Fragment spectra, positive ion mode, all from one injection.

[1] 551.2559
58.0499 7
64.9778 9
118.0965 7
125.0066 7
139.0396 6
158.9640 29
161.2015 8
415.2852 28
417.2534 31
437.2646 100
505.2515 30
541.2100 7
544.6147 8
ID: Mass differences fit CH2O2 to 505.2515. Small ions: 139.0396 C7H7O3+. Formula: undetermined. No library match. Observed at 5.9 min.

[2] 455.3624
74.0678 9
83.0856 9 C6H11+
86.0965 67 C5H12N+
89.8856 10
90.9767 13
115.0365 44
128.1071 63 C7H14NO+
144.0905 9
145.1336 100 C7H17N2O+
ID: Tentative composition C29H47N2O2+. Observed at 7.1 min.

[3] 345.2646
67.0546 14 C5H7+
79.0545 8 C6H7+
81.0700 20 C6H9+
83.0857 8 C6H11+
93.0700 15 C7H9+
95.0855 15 C7H11+
107.0855 16 C8H11+
109.1014 8 C8H13+
121.1012 52 C9H13+
130.0650 32
133.1011 11 C10H13+
135.1169 38 C10H15+
145.1014 7 C11H13+
147.1171 10 C11H15+
149.1326 15 C11H17+
151.1117 13 C10H15O+
156.0807 39
159.1171 7 C12H15+
165.1278 7 C11H17O+
174.0913 20
191.1177 8
241.1950 7 C18H25+
259.2049 11 C18H27O+
277.2158 100 C18H29O2+
278.2187 14
291.2319 7 C19H31O2+
309.2416 51 C19H33O3+
310.2469 7
ID: A weak lead: FA 18:1;O3 methyl ester, C19H36O5, [M+H]+. Observed at 5.8 min.

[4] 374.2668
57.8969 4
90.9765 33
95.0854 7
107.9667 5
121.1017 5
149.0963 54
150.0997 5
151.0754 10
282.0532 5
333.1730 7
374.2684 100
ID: Small ions: 149.0963 C10H13O+, 121.1017 C9H13+, 95.0854 C7H11+. Formula: undetermined. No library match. Observed at 6.4 min.

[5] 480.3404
81.0703 5 C6H9+
86.0966 7 C5H12N+
93.0699 5 C7H9+
104.1070 100 C5H14NO+
107.0862 4 C8H11+
109.1012 8 C8H13+
125.0005 4
125.9696 4
135.0804 8 C9H11O+
149.0959 8 C10H13O+
184.0736 15 C5H15NO4P+
215.1777 4
409.3108 18
480.3413 17 precursor
ID: Probably LPC O-16:1, C24H50NO6P, as [M+H]+. Observed at 6.0 min.

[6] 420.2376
55.0549 3
58.0732 3
69.0703 7 C5H9+
81.0701 8 C6H9+
90.9764 5
95.0857 6 C7H11+
105.0699 100 C8H9+
106.0735 19
107.0855 4
109.1010 4 C8H13+
117.0700 27 C9H9+
118.0733 5
122.0964 4
131.0856 35 C10H11+
133.1002 5
145.1010 19 C11H13+
149.0963 29 C10H13O+
184.0967 22 C9H14NO3+
269.9607 4
327.1941 4 C21H27O3+
334.1651 8 C18H24NO5+
355.2622 13
355.3004 6
384.3263 57
385.3287 30
401.3513 17
402.2286 15 C23H32NO5+
402.3551 6
ID: Tentative composition C23H34NO6+. Observed at 5.5 min.

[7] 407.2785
81.0699 14 C6H9+
90.9766 15
93.0700 32 C7H9+
95.0855 68 C7H11+
107.0857 12 C8H11+
109.1015 30 C8H13+
119.0852 15 C9H11+
121.1012 10 C9H13+
133.1010 10 C10H13+
135.1175 10 C10H15+
145.1015 14 C11H13+
147.1168 10 C11H15+
149.1325 9 C11H17+
159.1174 25 C12H15+
201.1648 10 C15H21+
213.1637 25 C16H21+
215.1801 8 C16H23+
309.2560 49 C23H33+
317.2268 10 C24H29+
325.2538 23 C23H33O+
335.2375 13 C24H31O+
337.2539 10
353.2477 100 C24H33O2+
355.2637 73
371.2576 61 C24H35O3+
372.2626 9
373.2758 51
407.2809 12 precursor
ID: Ion C24H39O5+, likely [M+H]+ of C24H38O5; structure open. Class: Steroids and steroid derivatives. Observed at 5.6 min.
Candidates for C24H38O5 [M+H]+, with the chance of each: 3-Dehydrocholic acid, CC(CCC(=O)O)C1CCC2C3C(O)CC4CC(=O)CCC4(C)C3CC(O)C12C, p=0.18; 6alpha,7alpha-Dihydroxy-3-oxo-5beta-cholan-24-oic Acid, CC(CCC(=O)O)C1CCC2C3C(O)C(O)C4CC(=O)CCC4(C)C3CCC12C, p=0.08; CC(CCC(=O)O)C1CCC2C3C(O)CC4CC(O)CCC4(C)C3C(=O)CC12C, p=0.04; CC(CCC(=O)O)C1CC(=O)C2C3CCC4CC(O)CCC4(C)C3CC(O)C12C, p=0.03; other, p=0.67

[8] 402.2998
62.9823 7
65.0443 5
69.0703 20 C5H9+
90.9768 6
96.0045 5
129.9875 33
184.8891 8
187.1331 6 C10H19O3+
230.8863 5
231.7812 6
265.9620 7
278.1744 100 C16H24NO3+
279.1759 6
334.2375 20 C20H32NO3+
346.2373 10 C21H32NO3+
373.1911 7
ID: A weak lead: FA 16:1 amide of phenylalanine, C25H39NO3, [M+H]+. A better scan would help confirm this. Observed at 7.5 min.

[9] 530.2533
140.0682 100 C5H11NNaO2+
148.0039 41
231.0963 5
297.0989 7
ID: Tentative composition C27H41NNaO6S+. A better scan would help confirm this. Observed at 5.5 min.

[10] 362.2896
67.0546 6 C5H7+
79.0544 5 C6H7+
81.0701 12 C6H9+
83.0857 4
90.9768 14
93.0699 11 C7H9+
95.0855 6 C7H11+
107.0854 5 C8H11+
109.1014 10 C8H13+
111.0806 4 C7H11O+
119.0859 4
121.1012 41 C9H13+
133.1010 6 C10H13+
135.1168 31 C10H15+
147.1164 6 C11H15+
149.1328 17 C11H17+
151.1127 5 C10H15O+
158.9644 5
159.1168 5 C12H15+
195.1395 4
241.1948 4
259.2061 6 C18H27O+
277.2159 100 C18H29O2+
277.2441 5
278.2193 5
291.2319 11 C19H31O2+
309.2419 92 C19H33O3+
310.2453 4
ID: A weak lead: FA 18:1;O3 methyl ester, C19H36O5, [M+NH4]+. Observed at 5.8 min.

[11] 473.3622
64.9779 6
80.9480 100
81.0699 9 C6H9+
95.0855 32 C7H11+
105.0696 11 C8H9+
107.0856 22 C8H11+
109.1015 22 C8H13+
119.0856 12 C9H11+
121.1011 28 C9H13+
133.1010 11 C10H13+
135.1167 12 C10H15+
145.1010 7 C11H13+
147.1172 10 C11H15+
149.0963 11 C10H13O+
159.1174 7 C12H15+
161.1329 11 C12H17+
175.1483 6 C13H19+
189.1640 10 C14H21+
201.1635 7 C15H21+
237.1864 7 C15H25O2+
339.2569 7
340.3594 6
413.2361 8
431.2476 13
437.3409 8 C30H45O2+
449.2573 21
450.2602 25
473.3693 18
ID: The ion is C30H49O4+. Observed at 5.9 min.

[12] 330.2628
67.0546 7 C5H7+
69.0702 9 C5H9+
71.0859 5 C5H11+
76.0395 100 C2H6NO2+
81.0701 11 C6H9+
83.0855 10 C6H11+
90.9767 70
95.0855 6 C7H11+
97.1011 9 C7H13+
107.0858 7 C8H11+
109.1019 5 C8H13+
121.1010 8 C9H13+
123.1168 5 C9H15+
135.1171 6 C10H15+
149.1327 5 C11H17+
158.9643 5
220.9346 28
237.9070 5
246.3064 5
312.2520 10 C18H34NO3+
ID: Tentatively 3-hydroxyhexadecanoyl glycine, CCCCCCCCCCCCCC(O)CC(=O)NCC(=O)O or a related isomer (C18H35NO4, [M+H]+). Class: Carboxylic acids and derivatives. Observed at 6.5 min.
Candidates for C18H35NO4 [M+H]+, with the chance of each: 3-hydroxyhexadecanoyl glycine, CCCCCCCCCCCCCC(O)CC(=O)NCC(=O)O, p=0.69; other, p=0.31
